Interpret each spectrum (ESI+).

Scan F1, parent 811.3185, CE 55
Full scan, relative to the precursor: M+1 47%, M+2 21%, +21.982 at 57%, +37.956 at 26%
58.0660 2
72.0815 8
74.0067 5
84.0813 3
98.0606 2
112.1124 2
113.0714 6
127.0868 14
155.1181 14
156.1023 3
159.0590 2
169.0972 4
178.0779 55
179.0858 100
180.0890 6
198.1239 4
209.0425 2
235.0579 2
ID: Low-mass fragments fit 127.0868 C6H11N2O+, 113.0714 C5H9N2O+, 72.0815 C4H10N+. Formula: undetermined. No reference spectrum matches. RT = 10.5 min

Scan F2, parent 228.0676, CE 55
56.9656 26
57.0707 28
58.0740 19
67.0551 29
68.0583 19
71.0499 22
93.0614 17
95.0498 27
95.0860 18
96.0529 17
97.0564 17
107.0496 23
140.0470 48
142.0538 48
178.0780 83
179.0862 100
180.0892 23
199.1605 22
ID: Low-mass fragments fit 107.0496 C7H7O+, 95.0860 C7H11+, 95.0498 C6H7O+. Formula: undetermined. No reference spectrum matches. The spectrum may be mixed. RT = 10.4 min

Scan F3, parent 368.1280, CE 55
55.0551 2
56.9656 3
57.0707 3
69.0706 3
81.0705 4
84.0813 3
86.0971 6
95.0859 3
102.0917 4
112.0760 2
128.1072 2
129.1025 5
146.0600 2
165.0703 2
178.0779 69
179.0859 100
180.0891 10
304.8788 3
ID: Tentative composition C24H18NO3+. (p = 0.51) The spectrum may be mixed. RT = 10.3 min.
Annotated peaks: 179.0859 C14H11+ | 178.0779 C14H10+•

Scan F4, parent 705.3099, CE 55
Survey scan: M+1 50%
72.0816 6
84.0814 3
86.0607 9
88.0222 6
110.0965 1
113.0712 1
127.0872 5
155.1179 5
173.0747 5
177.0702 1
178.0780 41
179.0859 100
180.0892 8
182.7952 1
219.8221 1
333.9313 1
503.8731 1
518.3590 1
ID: Low-mass fragments fit 127.0872 C6H11N2O+, 86.0607 C4H8NO+, 72.0816 C4H10N+. Formula: undetermined. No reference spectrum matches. RT = 10.6 min

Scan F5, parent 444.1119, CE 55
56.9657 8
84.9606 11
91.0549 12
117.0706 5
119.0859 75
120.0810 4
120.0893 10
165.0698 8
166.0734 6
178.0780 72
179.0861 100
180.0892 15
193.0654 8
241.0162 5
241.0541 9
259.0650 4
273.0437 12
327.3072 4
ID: Low-mass fragments fit 166.0734 C6H8N5O+, 119.0859 C9H11+, 117.0706 C9H9+, 91.0549 C7H7+. Formula: undetermined. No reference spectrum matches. The spectrum may be mixed. RT = 10.5 min

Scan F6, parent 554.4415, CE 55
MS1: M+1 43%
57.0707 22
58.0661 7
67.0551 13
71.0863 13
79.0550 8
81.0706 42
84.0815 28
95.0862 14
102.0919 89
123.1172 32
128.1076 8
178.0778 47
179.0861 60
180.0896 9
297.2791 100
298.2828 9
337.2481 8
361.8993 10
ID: Low-mass fragments fit 128.1076 C7H14NO+, 123.1172 C9H15+, 102.0919 C5H12NO+, 95.0862 C7H11+, 84.0815 C5H10N+, 81.0706 C6H9+, 79.0550 C6H7+, 71.0863 C5H11+, 67.0551 C5H7+. Commonly read as 84.0815 (lysine or pipecolate immonium), though other structures fit. Formula: undetermined. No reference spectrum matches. RT = 10.8 min

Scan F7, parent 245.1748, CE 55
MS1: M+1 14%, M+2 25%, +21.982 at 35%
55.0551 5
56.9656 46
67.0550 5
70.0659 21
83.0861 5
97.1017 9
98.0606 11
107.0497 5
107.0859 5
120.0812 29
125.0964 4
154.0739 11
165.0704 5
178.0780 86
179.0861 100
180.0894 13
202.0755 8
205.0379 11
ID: Low-mass fragments fit 120.0812 C8H10N+, 97.1017 C7H13+, 70.0659 C4H8N+, 67.0550 C5H7+. Commonly read as 120.0812 (phenylalanine immonium), 70.0659 (proline immonium), though other structures fit. Formula: undetermined. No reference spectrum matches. RT = 10.5 min

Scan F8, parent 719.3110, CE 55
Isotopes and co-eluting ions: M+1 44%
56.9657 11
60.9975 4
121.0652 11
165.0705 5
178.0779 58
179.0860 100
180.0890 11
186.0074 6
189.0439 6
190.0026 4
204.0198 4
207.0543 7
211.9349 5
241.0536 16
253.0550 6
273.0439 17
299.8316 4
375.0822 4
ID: Tentative composition C46H43N2O6+. (p = 0.58). RT = 10.3 min.
Possible structures for C46H42N2O6 [M+H]+ (probability): 0.10 COc1ccc(C(NC(=O)OCC2c3ccccc3-c3ccccc32)c2ccc(OCC(=O)NC(c3ccccc3)c3ccc(C)cc3)cc2)c(OC)c1 | 0.09 COc1cc(O)cc(C(NC(=O)OCC2c3ccccc3-c3ccccc32)c2ccc(OCC(=O)NC(c3ccc(C)cc3)c3ccc(C)cc3)cc2)c1 (in silico) | 0.05 COc1ccc(C(NC(=O)OCC2c3ccccc3-c3ccccc32)c2ccc(OC(=O)NC(c3ccc(C)cc3)c3ccc(C)cc3)cc2)c(OC)c1 | 0.76 something else
Annotated peaks: 179.0860 C14H11+ | 178.0779 C14H10+• | 165.0705 C13H9+ | 121.0652 C8H9O+

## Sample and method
Species: Bacteroides fragilis
Acquired on: Thermo Q-Exactive HF
Preparation in this study: Microbial cells quenched; polyamines Fmoc-derivatized and run on C18 LC-HRMS (positive); polar extracts (MTBE/water) run on ZIC-pHILIC, Q-Exactive HF, 24 h 13C-inulin incubation.
Material: microbial cells
Strain: ATCC 25285
Treatment: 13C-labelled inulin tracer
Method: Fmoc-derivatization-LC-HRMS
Time: 24 h
Dataset: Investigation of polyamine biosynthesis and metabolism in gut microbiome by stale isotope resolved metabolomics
